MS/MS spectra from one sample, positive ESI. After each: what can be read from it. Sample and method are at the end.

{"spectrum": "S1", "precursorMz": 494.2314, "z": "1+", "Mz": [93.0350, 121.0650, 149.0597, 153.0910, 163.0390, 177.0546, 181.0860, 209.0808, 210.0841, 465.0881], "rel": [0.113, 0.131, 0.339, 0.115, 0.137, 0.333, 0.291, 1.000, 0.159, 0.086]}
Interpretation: Fragments with one fitting formula: 121.0650 C8H9O+. Retention time: 2.7 min.

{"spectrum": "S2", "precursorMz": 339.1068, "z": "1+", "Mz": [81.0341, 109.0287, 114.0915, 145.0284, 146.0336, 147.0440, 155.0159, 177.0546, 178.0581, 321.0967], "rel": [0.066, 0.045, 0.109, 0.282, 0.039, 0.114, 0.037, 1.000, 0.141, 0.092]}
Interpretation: Best ion formula, uncertain: C16H19O8+. Retention time: 2.7 min.

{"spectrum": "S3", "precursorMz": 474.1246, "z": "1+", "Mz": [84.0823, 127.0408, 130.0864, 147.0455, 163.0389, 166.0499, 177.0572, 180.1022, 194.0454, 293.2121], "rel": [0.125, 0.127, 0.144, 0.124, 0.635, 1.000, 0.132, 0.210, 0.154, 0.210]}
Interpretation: Best ion formula, uncertain: C19H24NO13+. Retention time: 2.8 min.

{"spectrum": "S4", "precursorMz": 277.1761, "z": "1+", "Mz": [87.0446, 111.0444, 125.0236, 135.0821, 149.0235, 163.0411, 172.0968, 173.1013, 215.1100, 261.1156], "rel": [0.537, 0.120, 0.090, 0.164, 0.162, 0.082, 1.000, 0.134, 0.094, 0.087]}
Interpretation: Best ion formula, uncertain: C12H25N2O5+. This scan alone may not settle the call. Retention time: 2.8 min.

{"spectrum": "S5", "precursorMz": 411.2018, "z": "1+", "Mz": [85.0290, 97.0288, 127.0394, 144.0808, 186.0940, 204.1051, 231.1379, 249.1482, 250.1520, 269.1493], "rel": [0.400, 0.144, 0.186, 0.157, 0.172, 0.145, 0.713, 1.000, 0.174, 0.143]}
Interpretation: Assigned ions: 249.1482 C15H21O3+, 231.1379 C15H19O2+, 85.0290 C4H5O2+. Ion C21H31O8+, likely [M+H]+ of C21H30O8; structure open. Class: Prenol lipids. Retention time: 2.8 min.
Structure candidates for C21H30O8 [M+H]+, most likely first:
CC1=CCC2C1C1OC(=O)C(C)=C1CCC2(C)OC1OC(CO)C(O)C(O)C1O: 0.04
Hedyosumin E, CC1=CCC2C1CC1=C(C)C(=O)OC1CC2(C)OC1OC(CO)C(O)C(O)C1O: 0.04
Sarcaglaboside A, C=C1CCC(OC2OC(CO)C(O)C(O)C2O)C2(C)CC3OC(=O)C(C)=C3CC12: 0.03
none of these: 0.89

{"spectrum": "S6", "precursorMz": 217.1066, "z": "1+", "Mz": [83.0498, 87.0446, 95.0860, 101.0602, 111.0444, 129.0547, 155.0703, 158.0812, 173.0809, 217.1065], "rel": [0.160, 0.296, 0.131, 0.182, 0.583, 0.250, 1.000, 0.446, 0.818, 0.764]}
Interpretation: Tentatively Lactone G (AA-DEG), O=C1CCCCC(=O)OCCOCCO1 or a related isomer (C10H16O5, [M+H]+). Retention time: 2.8 min.
Structure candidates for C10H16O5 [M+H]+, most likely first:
Lactone G (AA-DEG), O=C1CCCCC(=O)OCCOCCO1: 0.30
none of these: 0.70

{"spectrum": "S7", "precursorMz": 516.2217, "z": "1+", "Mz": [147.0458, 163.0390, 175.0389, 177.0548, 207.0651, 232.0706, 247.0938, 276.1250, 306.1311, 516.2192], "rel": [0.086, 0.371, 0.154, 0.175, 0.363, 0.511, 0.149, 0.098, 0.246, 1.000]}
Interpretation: Tentatively COc1cc(C(NCCO)C(CO)Oc2c(OC)cc(C=CCO)cc2OC)cc(OC)c1OC or a related isomer (C25H35NO9, [M+Na]+). This scan alone may not settle the call. Retention time: 2.8 min.
Structure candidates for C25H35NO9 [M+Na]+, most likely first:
COc1cc(C(NCCO)C(CO)Oc2c(OC)cc(C=CCO)cc2OC)cc(OC)c1OC: 0.35
COc1cc(C(C(CO)Oc2c(OC)cc(C=CCO)cc2OC)N(C)CCO)cc(OC)c1O (in silico): 0.04
none of these: 0.61

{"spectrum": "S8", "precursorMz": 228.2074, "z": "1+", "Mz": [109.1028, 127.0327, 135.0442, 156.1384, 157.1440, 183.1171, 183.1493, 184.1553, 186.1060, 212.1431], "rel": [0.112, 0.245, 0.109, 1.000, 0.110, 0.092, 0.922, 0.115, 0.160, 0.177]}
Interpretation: Best ion formula, uncertain: C12H26N3O+. This scan alone may not settle the call. Retention time: 2.9 min.

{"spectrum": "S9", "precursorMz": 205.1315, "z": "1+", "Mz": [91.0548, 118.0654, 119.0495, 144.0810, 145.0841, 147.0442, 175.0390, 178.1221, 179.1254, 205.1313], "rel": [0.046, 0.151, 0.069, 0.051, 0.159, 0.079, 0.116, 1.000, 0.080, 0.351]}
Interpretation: Ion formula C10H18N2NaO+; adduct and structure open. This scan alone may not settle the call. Much of the strong signal is not assigned to this ion. Retention time: 2.9 min.

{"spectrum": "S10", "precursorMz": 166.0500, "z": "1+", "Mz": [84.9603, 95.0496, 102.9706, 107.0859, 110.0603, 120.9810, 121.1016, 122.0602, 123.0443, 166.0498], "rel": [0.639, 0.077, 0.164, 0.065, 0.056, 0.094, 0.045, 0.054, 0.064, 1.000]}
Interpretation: Likely calcium adduct ion: CaC2H12N3O3+. Retention time: 2.9 min.

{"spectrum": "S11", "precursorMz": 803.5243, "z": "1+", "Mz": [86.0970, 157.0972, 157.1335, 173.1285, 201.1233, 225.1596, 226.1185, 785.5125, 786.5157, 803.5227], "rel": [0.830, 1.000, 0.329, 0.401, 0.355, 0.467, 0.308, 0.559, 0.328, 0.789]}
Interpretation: Fragments with one fitting formula: 86.0970 C5H12N+. Often a marker: 86.0970 (leucine or isoleucine immonium); isomers are possible. Retention time: 2.9 min.

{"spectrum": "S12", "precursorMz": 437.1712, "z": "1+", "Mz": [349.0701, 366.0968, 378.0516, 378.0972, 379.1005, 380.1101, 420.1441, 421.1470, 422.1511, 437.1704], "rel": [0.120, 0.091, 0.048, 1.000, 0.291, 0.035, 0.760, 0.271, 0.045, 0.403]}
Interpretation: Ranked ion formulas (unconfirmed): C24H25N2O6+ (score 0.79, explains 48%); C16H29N4O8S+ (score 0.17, explains 59%). Retention time: 2.9 min.

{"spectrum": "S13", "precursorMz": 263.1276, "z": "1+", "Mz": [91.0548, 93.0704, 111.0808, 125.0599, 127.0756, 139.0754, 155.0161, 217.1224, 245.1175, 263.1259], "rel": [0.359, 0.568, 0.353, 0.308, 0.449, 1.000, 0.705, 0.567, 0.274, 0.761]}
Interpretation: Neutral losses: H2O to 245.1175, CH2O2 to 217.1224. Fragments with one fitting formula: 127.0756 C7H11O2+, 93.0704 C7H9+, 91.0548 C7H7+. Often a marker: 91.0548 (benzyl or tropylium); isomers are possible. Retention time: 2.9 min.

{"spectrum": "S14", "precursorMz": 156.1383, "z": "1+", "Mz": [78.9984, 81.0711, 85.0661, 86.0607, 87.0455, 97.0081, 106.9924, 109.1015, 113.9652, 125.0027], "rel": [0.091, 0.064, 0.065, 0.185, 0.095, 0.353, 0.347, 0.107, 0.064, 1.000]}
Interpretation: Ion formula C9H18NO+; adduct and structure open. May be an in-source fragment. Retention time: 3.0 min.

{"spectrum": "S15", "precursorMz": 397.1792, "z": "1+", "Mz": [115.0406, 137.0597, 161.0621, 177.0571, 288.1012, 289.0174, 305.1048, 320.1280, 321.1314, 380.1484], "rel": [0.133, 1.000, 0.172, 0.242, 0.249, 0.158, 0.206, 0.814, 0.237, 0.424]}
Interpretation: Best ion formula, uncertain: C19H29N2O5S+. Retention time: 3.0 min.

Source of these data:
Organism or sample type: Zea mays
MS platform: Q-Exactive
Health: infected
Method: Q-Exactive LC-MS/MS
Dataset: 3D-Maize I
